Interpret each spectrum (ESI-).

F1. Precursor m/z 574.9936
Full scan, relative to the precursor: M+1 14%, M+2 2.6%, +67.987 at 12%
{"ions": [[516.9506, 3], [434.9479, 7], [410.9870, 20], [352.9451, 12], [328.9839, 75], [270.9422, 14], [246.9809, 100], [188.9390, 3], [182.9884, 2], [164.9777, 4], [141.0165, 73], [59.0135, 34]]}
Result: Reads as inorganic or metal-containing ion. Confidence 0.80. Eluted at 450 s. Collision energy 35.

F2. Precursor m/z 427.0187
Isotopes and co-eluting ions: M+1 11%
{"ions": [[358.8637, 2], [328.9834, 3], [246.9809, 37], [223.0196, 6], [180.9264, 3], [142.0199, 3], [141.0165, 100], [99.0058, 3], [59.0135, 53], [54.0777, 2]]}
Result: Reads as salt cluster ion (C10H16O11Na5-). Confidence 0.88. Eluted at 455 s. Collision energy 35.

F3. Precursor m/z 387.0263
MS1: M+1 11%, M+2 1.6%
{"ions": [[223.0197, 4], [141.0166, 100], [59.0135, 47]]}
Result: Reads as salt cluster ion (C10H15O10Na4-). Confidence 0.86. Eluted at 453 s. Collision energy 35.

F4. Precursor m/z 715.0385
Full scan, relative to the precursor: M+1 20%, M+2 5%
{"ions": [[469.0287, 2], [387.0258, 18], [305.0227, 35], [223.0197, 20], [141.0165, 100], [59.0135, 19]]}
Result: Reads as salt cluster ion (C18H27O18Na8-). Confidence 0.56. Eluted at 452 s. Collision energy 35.

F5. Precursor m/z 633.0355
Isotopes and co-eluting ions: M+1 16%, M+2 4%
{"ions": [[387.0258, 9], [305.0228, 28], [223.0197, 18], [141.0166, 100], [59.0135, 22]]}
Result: Reads as salt cluster ion (C16H24O16Na7-). Confidence 0.73. Eluted at 451 s. Collision energy 35.

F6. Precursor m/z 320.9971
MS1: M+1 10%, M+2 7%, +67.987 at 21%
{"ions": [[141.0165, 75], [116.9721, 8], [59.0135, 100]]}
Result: Reads as salt cluster ion (C8H12O8Na2K-). Confidence 0.97. Eluted at 454 s. Collision energy 35.

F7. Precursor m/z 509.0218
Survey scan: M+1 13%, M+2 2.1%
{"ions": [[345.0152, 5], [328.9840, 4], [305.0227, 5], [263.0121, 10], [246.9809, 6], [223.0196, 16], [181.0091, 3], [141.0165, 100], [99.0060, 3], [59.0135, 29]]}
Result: Reads as salt cluster ion (C12H19O13Na6-). Confidence 0.65. Eluted at 450 s. Collision energy 35.

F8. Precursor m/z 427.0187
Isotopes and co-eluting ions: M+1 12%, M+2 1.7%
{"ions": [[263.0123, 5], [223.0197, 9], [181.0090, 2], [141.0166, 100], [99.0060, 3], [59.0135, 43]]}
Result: Reads as salt cluster ion (C10H16O11Na5-). Confidence 0.88. Eluted at 450 s. Collision energy 35.

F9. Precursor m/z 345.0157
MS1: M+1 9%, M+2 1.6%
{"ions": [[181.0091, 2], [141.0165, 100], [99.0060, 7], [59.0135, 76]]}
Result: Reads as salt cluster ion (C8H13O9Na4-). Confidence 0.91. Eluted at 454 s. Collision energy 35.

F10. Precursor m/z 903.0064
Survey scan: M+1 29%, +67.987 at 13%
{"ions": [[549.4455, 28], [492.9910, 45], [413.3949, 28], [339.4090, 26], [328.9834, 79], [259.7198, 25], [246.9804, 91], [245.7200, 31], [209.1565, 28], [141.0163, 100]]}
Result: Reads as salt cluster ion (C20H33O24Na9K-). This scan alone may not settle the call. Confidence 0.74. Eluted at 454 s. Collision energy 35.

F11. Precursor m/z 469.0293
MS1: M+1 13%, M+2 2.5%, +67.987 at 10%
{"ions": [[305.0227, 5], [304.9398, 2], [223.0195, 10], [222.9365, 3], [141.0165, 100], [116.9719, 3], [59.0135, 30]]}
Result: Reads as salt cluster ion (C12H18O12Na5-). Confidence 0.92. Eluted at 455 s. Collision energy 35.

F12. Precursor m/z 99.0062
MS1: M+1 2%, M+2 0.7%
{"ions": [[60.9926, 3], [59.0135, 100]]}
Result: Reads as salt cluster ion (C2H4O3Na-). This scan alone may not settle the call. Confidence 0.95. Eluted at 454 s. Collision energy 35.

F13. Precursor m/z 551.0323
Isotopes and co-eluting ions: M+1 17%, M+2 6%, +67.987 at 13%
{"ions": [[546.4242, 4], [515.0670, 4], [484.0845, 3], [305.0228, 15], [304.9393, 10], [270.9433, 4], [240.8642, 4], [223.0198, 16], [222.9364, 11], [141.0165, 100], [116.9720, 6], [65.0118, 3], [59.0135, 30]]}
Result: Reads as salt cluster ion (C14H21O14Na6-). Confidence 0.94. Eluted at 455 s. Collision energy 35.

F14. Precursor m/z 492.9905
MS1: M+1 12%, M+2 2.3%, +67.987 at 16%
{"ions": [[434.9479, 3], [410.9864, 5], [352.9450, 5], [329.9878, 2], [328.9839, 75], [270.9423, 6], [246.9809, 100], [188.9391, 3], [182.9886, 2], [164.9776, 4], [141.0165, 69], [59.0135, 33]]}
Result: Reads as inorganic or metal-containing ion. Confidence 0.80. Eluted at 450 s. Collision energy 35.

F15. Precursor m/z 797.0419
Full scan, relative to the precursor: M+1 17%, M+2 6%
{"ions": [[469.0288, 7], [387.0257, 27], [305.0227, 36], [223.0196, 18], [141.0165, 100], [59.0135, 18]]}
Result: Reads as salt cluster ion (C20H30O20Na9-). Confidence 0.82. Eluted at 452 s. Collision energy 35.

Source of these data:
Sample origin: Vibrio cholerae
MS platform: Thermo Fusion Orbitrap
Study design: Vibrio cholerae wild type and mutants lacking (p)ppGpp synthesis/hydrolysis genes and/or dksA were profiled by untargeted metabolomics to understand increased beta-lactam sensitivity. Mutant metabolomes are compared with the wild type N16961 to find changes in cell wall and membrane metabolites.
Strain: N16961 background
Material: bacterial cells
Method: hilic neg
Sample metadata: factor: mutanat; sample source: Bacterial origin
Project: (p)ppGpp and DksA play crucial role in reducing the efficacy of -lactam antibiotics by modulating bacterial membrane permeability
